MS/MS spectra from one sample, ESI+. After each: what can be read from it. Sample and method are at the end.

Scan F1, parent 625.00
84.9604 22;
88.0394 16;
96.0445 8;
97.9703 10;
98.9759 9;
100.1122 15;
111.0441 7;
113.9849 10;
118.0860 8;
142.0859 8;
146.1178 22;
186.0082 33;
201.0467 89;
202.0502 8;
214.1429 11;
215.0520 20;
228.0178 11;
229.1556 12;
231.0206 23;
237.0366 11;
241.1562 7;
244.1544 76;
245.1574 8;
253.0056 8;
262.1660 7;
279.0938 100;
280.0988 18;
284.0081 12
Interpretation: Reads as inorganic or metal-containing ion. A better scan would help confirm this. It comes off at 54 s.

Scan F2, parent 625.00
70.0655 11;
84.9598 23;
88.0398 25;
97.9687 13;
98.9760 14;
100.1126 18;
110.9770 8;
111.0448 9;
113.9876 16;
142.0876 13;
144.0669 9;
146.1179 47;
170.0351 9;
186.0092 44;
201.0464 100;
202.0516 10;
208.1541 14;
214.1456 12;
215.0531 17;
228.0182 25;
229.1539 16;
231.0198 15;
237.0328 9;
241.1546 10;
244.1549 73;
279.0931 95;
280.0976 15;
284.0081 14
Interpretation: Reads as inorganic or metal-containing ion. A better scan would help confirm this. It comes off at 56 s.

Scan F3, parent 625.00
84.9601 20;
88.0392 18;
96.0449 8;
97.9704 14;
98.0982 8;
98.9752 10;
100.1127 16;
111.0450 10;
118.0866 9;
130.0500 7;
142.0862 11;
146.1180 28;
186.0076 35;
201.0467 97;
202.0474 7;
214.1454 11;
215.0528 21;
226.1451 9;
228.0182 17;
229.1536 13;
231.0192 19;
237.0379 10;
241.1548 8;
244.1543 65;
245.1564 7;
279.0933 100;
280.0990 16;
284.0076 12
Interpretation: Reads as inorganic or metal-containing ion. A better scan would help confirm this. It comes off at 55 s.

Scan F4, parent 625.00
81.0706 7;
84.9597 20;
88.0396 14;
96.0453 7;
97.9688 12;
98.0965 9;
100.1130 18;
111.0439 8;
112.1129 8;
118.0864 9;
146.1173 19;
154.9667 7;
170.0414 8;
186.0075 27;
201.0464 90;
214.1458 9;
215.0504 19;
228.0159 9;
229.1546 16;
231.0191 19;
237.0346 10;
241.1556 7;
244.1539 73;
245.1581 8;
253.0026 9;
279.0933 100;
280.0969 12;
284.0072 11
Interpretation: Reads as inorganic or metal-containing ion. A better scan would help confirm this. It comes off at 54 s.

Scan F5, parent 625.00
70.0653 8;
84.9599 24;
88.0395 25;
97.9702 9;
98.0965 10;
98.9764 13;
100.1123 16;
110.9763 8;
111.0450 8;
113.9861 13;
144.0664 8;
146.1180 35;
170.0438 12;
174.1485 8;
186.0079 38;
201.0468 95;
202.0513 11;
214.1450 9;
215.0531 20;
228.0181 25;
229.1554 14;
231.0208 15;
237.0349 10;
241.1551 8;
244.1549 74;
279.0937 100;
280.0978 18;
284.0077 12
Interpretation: Reads as inorganic or metal-containing ion. A better scan would help confirm this. It comes off at 55 s.

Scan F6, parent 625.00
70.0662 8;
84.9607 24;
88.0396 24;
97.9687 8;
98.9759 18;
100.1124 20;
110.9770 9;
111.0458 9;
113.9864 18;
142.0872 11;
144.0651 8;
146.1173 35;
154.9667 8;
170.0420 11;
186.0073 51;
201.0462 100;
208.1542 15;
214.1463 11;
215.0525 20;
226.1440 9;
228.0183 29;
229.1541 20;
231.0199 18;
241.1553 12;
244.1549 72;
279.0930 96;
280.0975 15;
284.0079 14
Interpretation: Reads as inorganic or metal-containing ion. A better scan would help confirm this. It comes off at 56 s.

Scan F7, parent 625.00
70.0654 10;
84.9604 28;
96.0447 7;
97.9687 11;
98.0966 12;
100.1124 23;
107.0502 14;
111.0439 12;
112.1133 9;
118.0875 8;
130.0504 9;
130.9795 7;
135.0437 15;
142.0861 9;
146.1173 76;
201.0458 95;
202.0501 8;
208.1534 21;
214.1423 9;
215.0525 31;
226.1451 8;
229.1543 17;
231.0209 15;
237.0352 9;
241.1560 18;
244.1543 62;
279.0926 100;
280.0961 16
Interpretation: Reads as inorganic or metal-containing ion. A better scan would help confirm this. It comes off at 58 s.

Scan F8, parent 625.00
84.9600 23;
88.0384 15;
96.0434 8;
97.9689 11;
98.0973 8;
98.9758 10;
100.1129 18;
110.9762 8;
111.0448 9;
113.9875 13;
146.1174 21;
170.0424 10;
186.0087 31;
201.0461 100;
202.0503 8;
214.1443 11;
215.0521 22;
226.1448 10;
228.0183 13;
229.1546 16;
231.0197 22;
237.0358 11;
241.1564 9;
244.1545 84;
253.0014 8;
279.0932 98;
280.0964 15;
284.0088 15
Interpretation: Reads as inorganic or metal-containing ion. A better scan would help confirm this. It comes off at 54 s.

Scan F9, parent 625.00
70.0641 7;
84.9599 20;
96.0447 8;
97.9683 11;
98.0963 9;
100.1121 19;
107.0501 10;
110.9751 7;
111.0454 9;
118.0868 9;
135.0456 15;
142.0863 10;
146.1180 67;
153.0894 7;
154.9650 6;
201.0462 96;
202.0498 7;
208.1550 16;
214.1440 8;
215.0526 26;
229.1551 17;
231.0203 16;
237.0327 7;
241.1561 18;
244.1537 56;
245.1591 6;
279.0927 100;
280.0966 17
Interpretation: Reads as inorganic or metal-containing ion. A better scan would help confirm this. It comes off at 58 s.

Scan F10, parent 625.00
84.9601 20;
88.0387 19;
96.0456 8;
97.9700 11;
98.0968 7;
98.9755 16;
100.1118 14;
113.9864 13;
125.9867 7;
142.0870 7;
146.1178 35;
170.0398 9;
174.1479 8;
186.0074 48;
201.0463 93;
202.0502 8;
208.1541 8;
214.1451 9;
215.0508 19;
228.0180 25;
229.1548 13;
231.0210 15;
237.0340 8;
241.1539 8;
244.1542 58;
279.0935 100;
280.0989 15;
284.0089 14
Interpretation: Reads as inorganic or metal-containing ion. A better scan would help confirm this. It comes off at 56 s.

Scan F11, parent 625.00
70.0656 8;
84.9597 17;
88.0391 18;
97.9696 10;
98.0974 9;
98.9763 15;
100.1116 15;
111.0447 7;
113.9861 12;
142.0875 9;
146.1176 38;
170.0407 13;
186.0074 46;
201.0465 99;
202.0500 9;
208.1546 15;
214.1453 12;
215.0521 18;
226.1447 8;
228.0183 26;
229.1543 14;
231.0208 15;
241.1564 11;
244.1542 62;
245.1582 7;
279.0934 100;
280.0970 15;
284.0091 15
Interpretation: Reads as inorganic or metal-containing ion. A better scan would help confirm this. It comes off at 56 s.

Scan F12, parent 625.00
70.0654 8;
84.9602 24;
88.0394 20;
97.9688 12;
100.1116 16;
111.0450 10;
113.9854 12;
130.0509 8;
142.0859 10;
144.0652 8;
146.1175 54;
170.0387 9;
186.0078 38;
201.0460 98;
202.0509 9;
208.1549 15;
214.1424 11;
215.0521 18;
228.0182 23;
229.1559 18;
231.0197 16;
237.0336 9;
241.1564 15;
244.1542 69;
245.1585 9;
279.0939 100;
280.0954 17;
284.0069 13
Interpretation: Reads as inorganic or metal-containing ion. A better scan would help confirm this. It comes off at 57 s.

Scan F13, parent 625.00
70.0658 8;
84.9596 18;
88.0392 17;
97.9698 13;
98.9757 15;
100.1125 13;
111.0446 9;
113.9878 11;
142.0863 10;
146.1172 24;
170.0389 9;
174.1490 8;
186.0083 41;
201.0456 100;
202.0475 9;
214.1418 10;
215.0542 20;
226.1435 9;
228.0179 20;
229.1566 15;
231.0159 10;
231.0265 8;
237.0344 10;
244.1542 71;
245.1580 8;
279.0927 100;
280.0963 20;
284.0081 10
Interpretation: Reads as inorganic or metal-containing ion. A better scan would help confirm this. It comes off at 55 s.

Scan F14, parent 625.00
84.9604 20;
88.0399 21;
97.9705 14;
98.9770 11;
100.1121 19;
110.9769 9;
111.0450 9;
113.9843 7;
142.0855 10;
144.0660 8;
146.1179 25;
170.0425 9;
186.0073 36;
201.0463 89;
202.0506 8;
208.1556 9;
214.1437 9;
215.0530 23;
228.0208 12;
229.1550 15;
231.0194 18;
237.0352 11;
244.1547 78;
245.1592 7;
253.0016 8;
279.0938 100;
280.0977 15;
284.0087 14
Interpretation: Reads as inorganic or metal-containing ion. A better scan would help confirm this. It comes off at 54 s.

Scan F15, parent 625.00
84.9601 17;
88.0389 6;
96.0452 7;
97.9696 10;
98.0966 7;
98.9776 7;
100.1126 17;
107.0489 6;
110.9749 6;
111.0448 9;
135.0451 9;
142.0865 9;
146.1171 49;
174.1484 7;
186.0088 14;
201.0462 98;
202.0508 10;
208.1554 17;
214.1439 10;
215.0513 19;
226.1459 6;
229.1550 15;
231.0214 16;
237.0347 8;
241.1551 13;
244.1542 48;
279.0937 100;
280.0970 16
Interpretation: Reads as inorganic or metal-containing ion. A better scan would help confirm this. It comes off at 57 s.

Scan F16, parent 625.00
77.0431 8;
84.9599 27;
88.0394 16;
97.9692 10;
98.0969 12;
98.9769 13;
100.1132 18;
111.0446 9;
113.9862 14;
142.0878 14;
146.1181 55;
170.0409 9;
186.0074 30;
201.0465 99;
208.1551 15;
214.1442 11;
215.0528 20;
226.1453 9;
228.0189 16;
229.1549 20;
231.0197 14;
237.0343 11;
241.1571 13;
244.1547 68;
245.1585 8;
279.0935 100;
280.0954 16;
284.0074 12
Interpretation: Reads as inorganic or metal-containing ion. A better scan would help confirm this. It comes off at 57 s.

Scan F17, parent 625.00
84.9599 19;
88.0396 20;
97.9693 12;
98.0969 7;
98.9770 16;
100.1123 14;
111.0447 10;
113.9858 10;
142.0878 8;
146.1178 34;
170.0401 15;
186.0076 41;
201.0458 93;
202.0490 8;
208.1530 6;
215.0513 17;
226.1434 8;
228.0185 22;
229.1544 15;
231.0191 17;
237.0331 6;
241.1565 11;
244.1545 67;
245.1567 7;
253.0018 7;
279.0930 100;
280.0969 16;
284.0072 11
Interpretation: Reads as inorganic or metal-containing ion. A better scan would help confirm this. It comes off at 55 s.

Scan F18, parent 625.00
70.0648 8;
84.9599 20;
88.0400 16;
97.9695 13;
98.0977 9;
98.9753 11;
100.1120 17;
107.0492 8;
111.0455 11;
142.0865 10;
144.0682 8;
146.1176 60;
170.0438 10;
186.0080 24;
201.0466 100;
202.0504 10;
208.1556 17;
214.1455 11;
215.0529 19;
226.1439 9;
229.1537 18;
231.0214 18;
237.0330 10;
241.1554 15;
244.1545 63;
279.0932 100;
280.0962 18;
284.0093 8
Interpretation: Reads as inorganic or metal-containing ion. A better scan would help confirm this. It comes off at 57 s.

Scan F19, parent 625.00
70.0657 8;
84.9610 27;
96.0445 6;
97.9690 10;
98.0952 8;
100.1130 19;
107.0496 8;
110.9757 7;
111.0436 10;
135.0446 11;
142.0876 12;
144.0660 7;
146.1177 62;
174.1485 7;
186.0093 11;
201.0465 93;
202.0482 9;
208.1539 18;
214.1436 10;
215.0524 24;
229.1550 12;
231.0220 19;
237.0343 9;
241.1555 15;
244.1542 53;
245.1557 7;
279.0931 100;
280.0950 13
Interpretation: Reads as inorganic or metal-containing ion. A better scan would help confirm this. It comes off at 58 s.

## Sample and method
Source given for the study: cover crops
This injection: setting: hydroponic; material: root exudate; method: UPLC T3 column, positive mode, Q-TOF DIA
Dataset: CoverCrop RootExudates LCMS/MS DIA
